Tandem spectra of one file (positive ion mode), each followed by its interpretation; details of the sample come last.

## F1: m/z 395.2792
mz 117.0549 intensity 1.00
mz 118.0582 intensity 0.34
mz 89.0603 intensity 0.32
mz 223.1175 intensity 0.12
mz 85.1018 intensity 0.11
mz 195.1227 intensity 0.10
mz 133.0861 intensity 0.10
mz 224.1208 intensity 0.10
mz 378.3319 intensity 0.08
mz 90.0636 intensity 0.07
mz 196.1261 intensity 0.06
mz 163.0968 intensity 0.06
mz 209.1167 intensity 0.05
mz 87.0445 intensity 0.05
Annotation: Ion C23H39O5+, likely [M+H]+ of C23H38O5; structure open. A better scan would help confirm this. RT = 11.0 min.
Peak assignments: 85.1018 = C6H13+ | 87.0445 = C4H7O2+ | 117.0549 = C5H9O3+ | 163.0968 = C7H15O4+ | 195.1227 = C8H19O5+

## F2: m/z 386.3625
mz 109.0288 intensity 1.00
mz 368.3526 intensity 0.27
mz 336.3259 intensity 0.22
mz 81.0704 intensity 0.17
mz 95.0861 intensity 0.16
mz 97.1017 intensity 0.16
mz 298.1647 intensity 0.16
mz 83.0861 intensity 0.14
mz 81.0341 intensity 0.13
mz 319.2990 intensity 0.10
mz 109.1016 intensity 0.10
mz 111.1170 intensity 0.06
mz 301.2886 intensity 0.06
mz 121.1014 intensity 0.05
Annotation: Best ion formula, uncertain: C23H48NO3+. RT = 11.0 min

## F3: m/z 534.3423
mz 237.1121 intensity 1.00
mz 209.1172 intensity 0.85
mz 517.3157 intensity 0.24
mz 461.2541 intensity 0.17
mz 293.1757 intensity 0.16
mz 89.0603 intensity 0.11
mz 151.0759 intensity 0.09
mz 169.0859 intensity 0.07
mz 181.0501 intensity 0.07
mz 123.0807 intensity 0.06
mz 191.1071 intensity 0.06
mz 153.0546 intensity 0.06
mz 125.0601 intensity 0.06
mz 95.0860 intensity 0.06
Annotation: Ion C30H48NO7+, likely [M+NH4]+ of C30H44O7; structure open. RT = 11.0 min.
Peak assignments: 95.0860 = C7H11+ | 123.0807 = C8H11O+ | 125.0601 = C7H9O2+ | 151.0759 = C9H11O2+ | 153.0546 = C8H9O3+ | 169.0859 = C9H13O3+ | 181.0501 = C9H9O4+ | 191.1071 = C12H15O2+ | 209.1172 = C12H17O3+ | 237.1121 = C13H17O4+ | 293.1757 = C17H25O4+ | 461.2541 = C26H37O7+

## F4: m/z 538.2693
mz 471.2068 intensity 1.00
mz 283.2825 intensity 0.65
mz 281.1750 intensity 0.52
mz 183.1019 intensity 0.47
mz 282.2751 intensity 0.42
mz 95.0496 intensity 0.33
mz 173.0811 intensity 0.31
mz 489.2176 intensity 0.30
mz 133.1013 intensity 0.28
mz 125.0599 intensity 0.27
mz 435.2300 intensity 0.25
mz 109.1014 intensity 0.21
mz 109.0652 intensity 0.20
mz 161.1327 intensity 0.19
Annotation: Best ion formula, uncertain: C25H40N5O6S+. This spectrum alone may not be enough to confirm it. RT = 11.1 min.
Peak assignments: 95.0496 = C6H7O+ | 109.0652 = C7H9O+ | 109.1014 = C8H13+ | 125.0599 = C7H9O2+ | 133.1013 = C10H13+ | 161.1327 = C12H17+ | 173.0811 = C8H13O4+ | 183.1019 = C10H15O3+ | 281.1750 = C16H25O4+ | 435.2300 = C21H33N5O3S+• | 471.2068 = C24H31N4O4S+ | 489.2176 = C24H33N4O5S+

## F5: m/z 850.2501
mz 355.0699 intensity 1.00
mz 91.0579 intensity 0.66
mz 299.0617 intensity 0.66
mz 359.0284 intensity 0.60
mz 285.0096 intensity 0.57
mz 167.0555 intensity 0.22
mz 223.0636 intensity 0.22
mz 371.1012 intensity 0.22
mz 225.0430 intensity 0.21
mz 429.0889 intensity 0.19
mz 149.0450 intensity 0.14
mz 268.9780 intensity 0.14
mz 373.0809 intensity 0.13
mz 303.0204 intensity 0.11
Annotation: Likely siloxane background ion. RT = 11.2 min

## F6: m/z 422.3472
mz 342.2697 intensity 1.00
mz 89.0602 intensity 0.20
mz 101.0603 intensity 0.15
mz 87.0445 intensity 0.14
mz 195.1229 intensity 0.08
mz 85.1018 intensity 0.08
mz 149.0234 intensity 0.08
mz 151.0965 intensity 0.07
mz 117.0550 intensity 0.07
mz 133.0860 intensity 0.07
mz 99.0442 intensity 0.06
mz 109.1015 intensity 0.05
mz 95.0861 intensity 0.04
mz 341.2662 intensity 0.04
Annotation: The ion is C22H48NO6+. A better scan would help confirm this. Much of the strong signal is not assigned to this ion. RT = 11.2 min

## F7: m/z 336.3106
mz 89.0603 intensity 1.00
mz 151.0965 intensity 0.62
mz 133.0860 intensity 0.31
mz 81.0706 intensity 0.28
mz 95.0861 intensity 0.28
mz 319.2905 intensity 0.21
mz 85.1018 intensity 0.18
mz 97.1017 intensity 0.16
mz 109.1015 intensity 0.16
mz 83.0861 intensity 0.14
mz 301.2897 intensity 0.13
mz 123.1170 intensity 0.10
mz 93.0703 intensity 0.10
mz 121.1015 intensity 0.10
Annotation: [M+NH4]+ of C18H38O4; probably Triethylene Glycol Monododecyl Ether, CCCCCCCCCCCCOCCOCCOCCO or a near isomer. Likely class: Organooxygen compounds. RT = 11.3 min.
Peak assignments: 81.0706 = C6H9+ | 83.0861 = C6H11+ | 85.1018 = C6H13+ | 93.0703 = C7H9+ | 95.0861 = C7H11+ | 97.1017 = C7H13+ | 109.1015 = C8H13+ | 121.1015 = C9H13+ | 123.1170 = C9H15+ | 151.0965 = C6H15O4+
Ranked candidates for C18H38O4 [M+NH4]+: Triethylene Glycol Monododecyl Ether, CCCCCCCCCCCCOCCOCCOCCO 78% | 2-[2-[2-(3-methylundecoxy)ethoxy]ethoxy]ethanol, CCCCCCCCC(C)CCOCCOCCOCCO 3% | other 19%

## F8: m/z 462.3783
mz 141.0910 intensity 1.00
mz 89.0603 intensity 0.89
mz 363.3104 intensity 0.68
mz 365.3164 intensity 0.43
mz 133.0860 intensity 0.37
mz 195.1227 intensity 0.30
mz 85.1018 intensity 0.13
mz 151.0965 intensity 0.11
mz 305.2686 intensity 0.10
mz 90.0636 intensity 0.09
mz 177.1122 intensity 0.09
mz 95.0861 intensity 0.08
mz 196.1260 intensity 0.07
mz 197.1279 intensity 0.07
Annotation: Ion C25H52NO6+, likely [M+NH4]+ of C25H48O6; structure open. Likely class: Fatty Acyls. A better scan would help confirm this. RT = 11.3 min.
Peak assignments: 85.1018 = C6H13+ | 95.0861 = C7H11+ | 141.0910 = C8H13O2+ | 151.0965 = C6H15O4+ | 195.1227 = C8H19O5+ | 305.2686 = C17H37O4+

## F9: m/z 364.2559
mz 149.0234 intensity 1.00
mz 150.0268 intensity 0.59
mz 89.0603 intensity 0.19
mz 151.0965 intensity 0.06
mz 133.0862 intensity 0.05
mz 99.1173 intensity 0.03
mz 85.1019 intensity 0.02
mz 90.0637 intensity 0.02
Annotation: Ion C22H35O4+, likely [M+H]+ of C22H34O4; structure open. The selected precursor is its M+1 isotope peak. RT = 11.4 min

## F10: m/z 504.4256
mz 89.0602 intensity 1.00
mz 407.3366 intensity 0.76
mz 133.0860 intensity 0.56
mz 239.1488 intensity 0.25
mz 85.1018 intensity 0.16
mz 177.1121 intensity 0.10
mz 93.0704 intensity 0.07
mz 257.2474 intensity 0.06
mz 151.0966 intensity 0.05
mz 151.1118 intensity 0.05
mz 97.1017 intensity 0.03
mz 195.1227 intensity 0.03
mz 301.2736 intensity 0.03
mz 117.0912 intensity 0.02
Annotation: Ion C28H58NO6+, likely [M+NH4]+ of C28H54O6; structure open. RT = 11.4 min.
Peak assignments: 85.1018 = C6H13+ | 93.0704 = C7H9+ | 151.0966 = C6H15O4+ | 151.1118 = C10H15O+ | 239.1488 = C10H23O6+ | 257.2474 = C16H33O2+

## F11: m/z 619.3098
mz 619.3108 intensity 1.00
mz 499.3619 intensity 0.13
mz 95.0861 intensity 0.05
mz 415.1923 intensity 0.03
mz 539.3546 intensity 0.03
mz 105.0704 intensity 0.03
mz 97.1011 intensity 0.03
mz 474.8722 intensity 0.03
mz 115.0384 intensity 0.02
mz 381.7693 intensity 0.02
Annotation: Mass differences fit SO3 to 539.3546. Fragments with one fitting formula: 105.0704 C8H9+, 97.1011 C7H13+, 95.0861 C7H11+. No formula scored well. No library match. RT = 11.7 min

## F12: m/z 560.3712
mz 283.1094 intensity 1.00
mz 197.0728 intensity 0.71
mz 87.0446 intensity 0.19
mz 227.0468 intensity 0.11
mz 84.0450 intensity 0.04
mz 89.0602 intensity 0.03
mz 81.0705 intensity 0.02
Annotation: Tentative formulas, best first: C29H55NO7P+ (score 0.69, explains 95%). If right, neutral C29H54NO7P, [M+H]+. Under C29H55NO7P+: fragment formulas: 283.1094 C14H20O4P+, 227.0468 C10H12O4P+, 87.0446 C4H7O2+. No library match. RT = 11.7 min

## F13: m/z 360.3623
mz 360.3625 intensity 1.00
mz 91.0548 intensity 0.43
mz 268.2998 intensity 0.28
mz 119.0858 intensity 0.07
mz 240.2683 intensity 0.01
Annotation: [M]+ of C25H46N; a weak lead is Cetalkonium, CCCCCCCCCCCCCCCC[N+](C)(C)Cc1ccccc1 or something close to it. Likely class: Benzene and substituted derivatives. RT = 11.8 min.
Peak assignments: 91.0548 = C7H7+ | 119.0858 = C9H11+ | 268.2998 = C18H38N+ | 360.3625 = precursor
Ranked candidates for C25H46N [M]+: Cetalkonium, CCCCCCCCCCCCCCCC[N+](C)(C)Cc1ccccc1 67% | other 33%

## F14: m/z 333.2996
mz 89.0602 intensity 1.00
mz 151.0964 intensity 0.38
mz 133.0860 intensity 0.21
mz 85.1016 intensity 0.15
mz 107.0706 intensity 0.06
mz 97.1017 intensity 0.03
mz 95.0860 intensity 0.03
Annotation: [M+H]+ of C19H40O4; a weak lead is 2-[2-(2-tridecoxyethoxy)ethoxy]ethanol, CCCCCCCCCCCCCOCCOCCOCCO or something close to it. Likely class: Organooxygen compounds. RT = 11.9 min.
Peak assignments: 85.1016 = C6H13+ | 107.0706 = C4H11O3+ | 151.0964 = C6H15O4+
Ranked candidates for C19H40O4 [M+H]+: 2-[2-(2-tridecoxyethoxy)ethoxy]ethanol, CCCCCCCCCCCCCOCCOCCOCCO 37% | 2-[2-[2-(11-methyldodecoxy)ethoxy]ethoxy]ethanol, CC(C)CCCCCCCCCCOCCOCCOCCO 4% | other 59%

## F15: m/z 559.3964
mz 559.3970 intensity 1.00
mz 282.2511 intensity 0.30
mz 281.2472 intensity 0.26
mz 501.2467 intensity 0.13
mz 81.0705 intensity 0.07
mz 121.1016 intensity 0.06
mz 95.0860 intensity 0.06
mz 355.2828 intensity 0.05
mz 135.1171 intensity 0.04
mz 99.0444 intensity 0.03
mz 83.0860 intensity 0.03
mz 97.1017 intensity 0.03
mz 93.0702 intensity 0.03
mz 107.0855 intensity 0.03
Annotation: Best ion formula, uncertain: C32H56NaO6+. This ion alone may not settle the call. RT = 11.9 min

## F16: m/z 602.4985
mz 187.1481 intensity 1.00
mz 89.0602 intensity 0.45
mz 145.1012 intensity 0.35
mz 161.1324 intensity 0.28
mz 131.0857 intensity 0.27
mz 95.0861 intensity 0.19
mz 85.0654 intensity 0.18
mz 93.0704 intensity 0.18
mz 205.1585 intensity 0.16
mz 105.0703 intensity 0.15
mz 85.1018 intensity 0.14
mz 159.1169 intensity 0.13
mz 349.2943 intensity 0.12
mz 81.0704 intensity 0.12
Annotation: Tentative formulas, best first: C34H68NO7+ (score 0.85, explains 81%). Under C34H68NO7+: assigned ions: 205.1585 C14H21O+, 187.1481 C14H19+, 161.1324 C12H17+, 159.1169 C12H15+, 131.0857 C10H11+, 105.0703 C8H9+, 95.0861 C7H11+, 93.0704 C7H9+, 85.1018 C6H13+, 85.0654 C5H9O+, 81.0704 C6H9+. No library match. RT = 11.9 min

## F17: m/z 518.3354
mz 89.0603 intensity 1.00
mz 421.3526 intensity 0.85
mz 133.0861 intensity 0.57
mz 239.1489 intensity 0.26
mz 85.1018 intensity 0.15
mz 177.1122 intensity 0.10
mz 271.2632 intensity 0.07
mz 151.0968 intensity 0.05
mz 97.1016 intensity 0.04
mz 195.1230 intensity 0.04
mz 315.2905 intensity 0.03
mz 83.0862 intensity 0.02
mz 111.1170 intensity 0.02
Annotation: [M+NH4]+ of C23H48O9S; probably CCCCCCCCCCCCCOCCOCCOCCOCCOCCOS(=O)(=O)O or a near isomer. Likely class: Organic sulfuric acids and derivatives. RT = 12.0 min.
Peak assignments: 85.1018 = C6H13+ | 89.0603 = C4H9O2+ | 133.0861 = C6H13O3+ | 151.0968 = C6H15O4+ | 177.1122 = C8H17O4+ | 239.1489 = C10H23O6+ | 271.2632 = C17H35O2+ | 421.3526 = C23H49O6+
Ranked candidates for C23H48O9S [M+NH4]+: CCCCCCCCCCCCCOCCOCCOCCOCCOCCOS(=O)(=O)O 70% | other 30%

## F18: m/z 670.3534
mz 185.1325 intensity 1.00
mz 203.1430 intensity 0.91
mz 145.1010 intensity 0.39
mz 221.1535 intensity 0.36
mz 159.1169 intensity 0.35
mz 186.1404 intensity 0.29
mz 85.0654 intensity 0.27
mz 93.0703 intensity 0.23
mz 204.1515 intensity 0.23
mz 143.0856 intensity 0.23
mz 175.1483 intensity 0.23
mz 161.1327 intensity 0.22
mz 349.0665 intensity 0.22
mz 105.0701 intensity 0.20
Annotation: Fragments with one fitting formula: 161.1327 C12H17+, 159.1169 C12H15+, 143.0856 C11H11+, 105.0701 C8H9+, 93.0703 C7H9+, 85.0654 C5H9O+. No formula scored well. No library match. RT = 12.5 min

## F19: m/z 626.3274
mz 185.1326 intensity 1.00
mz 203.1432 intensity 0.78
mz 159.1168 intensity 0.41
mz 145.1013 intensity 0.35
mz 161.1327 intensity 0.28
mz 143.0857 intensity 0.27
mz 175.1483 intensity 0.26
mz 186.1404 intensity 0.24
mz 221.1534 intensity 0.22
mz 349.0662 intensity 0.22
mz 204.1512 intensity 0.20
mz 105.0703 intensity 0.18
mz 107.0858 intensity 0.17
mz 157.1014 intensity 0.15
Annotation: Fragments with one fitting formula: 161.1327 C12H17+, 159.1168 C12H15+, 157.1014 C12H13+, 143.0857 C11H11+, 107.0858 C8H11+, 105.0703 C8H9+. No formula scored well. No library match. RT = 12.6 min

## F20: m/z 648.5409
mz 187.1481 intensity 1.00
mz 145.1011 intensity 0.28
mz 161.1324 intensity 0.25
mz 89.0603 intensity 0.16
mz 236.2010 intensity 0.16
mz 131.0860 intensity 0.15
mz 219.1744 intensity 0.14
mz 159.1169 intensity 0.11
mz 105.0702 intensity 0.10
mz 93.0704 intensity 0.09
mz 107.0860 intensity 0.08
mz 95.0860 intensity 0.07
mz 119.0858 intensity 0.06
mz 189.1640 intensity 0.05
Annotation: Tentative formulas, best first: C36H74NO8+ (score 0.70, explains 85%). Under C36H74NO8+: main product ions: 236.2010 C15H26NO+, 219.1744 C15H23O+, 189.1640 C14H21+, 187.1481 C14H19+, 161.1324 C12H17+, 159.1169 C12H15+, 131.0860 C10H11+, 119.0858 C9H11+, 107.0860 C8H11+, 105.0702 C8H9+, 95.0860 C7H11+, 93.0704 C7H9+. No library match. RT = 12.7 min

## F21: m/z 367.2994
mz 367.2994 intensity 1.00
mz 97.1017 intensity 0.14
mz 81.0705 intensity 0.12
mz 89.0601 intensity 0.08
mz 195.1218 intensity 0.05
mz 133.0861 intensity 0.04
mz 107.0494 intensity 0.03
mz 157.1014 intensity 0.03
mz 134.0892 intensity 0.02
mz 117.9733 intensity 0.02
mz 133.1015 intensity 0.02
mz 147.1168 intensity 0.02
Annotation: The ion is C26H39O+. Likely class: Steroids and steroid derivatives. A better scan would help confirm this. RT = 12.7 min.
Peak assignments: 81.0705 = C6H9+ | 97.1017 = C7H13+ | 107.0494 = C7H7O+ | 133.1015 = C10H13+ | 147.1168 = C11H15+ | 157.1014 = C12H13+ | 367.2994 = precursor
Ranked candidates for C26H38O [M+H]+: CC(C)C=CC(C)C1CCC2C3C=CC4=CC(=O)CCC4(C)C3CCC12C 20% | CC(C)C=CC(C)C1CCC2C3C(=O)C=C4C=CCCC4(C)C3CCC12C (in silico) 6% | other 74%

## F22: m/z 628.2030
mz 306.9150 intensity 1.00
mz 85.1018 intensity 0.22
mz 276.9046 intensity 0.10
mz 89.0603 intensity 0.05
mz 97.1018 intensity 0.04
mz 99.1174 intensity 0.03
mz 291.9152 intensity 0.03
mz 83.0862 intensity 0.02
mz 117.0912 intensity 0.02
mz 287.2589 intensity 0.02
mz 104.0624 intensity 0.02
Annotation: Fragments with one fitting formula: 89.0603 C4H9O2+, 85.1018 C6H13+. No formula scored well. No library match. RT = 13.0 min

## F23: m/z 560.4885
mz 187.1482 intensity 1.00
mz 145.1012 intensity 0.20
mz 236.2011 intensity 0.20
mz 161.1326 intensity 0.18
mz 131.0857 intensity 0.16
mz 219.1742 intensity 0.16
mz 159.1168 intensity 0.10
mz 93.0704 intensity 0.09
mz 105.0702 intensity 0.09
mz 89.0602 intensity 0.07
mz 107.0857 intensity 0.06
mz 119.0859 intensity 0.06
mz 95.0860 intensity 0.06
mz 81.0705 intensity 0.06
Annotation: Tentative formulas, best first: C32H66NO6+ (score 0.88, explains 90%). If right, neutral C32H62O6, [M+NH4]+. Under C32H66NO6+: fragment formulas: 236.2011 C15H26NO+, 219.1742 C15H23O+, 187.1482 C14H19+, 161.1326 C12H17+, 159.1168 C12H15+, 131.0857 C10H11+, 119.0859 C9H11+, 107.0857 C8H11+, 105.0702 C8H9+, 95.0860 C7H11+, 93.0704 C7H9+, 81.0705 C6H9+. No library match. RT = 13.0 min

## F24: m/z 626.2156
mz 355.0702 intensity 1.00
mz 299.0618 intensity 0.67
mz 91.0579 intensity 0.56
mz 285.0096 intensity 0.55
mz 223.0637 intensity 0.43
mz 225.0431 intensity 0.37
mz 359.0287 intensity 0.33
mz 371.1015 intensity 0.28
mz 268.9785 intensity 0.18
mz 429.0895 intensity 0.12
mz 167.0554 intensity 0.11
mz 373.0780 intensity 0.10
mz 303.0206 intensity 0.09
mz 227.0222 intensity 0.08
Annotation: Likely siloxane background ion. RT = 13.0 min

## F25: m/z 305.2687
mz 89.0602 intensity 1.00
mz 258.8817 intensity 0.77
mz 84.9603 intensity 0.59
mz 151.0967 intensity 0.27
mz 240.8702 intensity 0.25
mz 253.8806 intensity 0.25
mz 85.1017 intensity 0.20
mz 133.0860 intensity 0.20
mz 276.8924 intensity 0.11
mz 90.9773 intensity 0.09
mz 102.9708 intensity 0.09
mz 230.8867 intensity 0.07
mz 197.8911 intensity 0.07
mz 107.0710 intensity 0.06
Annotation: The ion is C17H37O4+. A better scan would help confirm this. Much of the strong signal is not assigned to this ion. RT = 13.1 min

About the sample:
Source given for the study: environmental samples
Acquired on: Q Exactive
Study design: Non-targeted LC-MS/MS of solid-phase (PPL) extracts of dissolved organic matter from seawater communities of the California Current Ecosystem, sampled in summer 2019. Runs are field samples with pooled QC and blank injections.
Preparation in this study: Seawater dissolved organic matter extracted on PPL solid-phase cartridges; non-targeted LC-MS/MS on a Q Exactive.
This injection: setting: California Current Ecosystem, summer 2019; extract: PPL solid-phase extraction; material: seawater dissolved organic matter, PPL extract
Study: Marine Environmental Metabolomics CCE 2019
